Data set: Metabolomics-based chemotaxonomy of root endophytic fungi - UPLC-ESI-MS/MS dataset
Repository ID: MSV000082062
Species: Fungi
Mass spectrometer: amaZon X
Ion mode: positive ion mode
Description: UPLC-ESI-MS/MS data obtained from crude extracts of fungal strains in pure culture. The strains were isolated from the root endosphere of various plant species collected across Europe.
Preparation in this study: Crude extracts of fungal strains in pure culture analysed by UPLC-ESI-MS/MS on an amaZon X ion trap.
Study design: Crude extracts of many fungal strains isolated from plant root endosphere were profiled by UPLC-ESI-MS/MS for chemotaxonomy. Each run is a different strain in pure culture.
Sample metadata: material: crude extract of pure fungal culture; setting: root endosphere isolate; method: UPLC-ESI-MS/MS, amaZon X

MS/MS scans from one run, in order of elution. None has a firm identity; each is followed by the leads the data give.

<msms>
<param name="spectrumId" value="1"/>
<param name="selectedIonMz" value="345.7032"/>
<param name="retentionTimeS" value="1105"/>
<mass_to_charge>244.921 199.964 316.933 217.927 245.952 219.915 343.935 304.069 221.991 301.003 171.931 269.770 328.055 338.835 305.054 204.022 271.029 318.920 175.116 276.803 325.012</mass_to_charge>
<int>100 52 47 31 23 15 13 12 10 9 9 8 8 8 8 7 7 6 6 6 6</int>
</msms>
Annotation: Reads as inorganic or metal-containing ion. Estimated probability 0.65.

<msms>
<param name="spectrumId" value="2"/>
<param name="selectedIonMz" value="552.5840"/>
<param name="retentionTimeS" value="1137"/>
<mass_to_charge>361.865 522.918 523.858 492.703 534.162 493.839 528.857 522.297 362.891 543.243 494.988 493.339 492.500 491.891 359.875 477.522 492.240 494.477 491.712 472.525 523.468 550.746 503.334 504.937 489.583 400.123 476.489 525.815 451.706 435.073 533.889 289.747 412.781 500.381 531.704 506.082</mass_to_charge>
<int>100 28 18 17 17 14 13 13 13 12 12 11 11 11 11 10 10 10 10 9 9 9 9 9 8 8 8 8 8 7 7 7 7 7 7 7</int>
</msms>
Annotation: Reads as inorganic or metal-containing ion. Estimated probability 0.65.
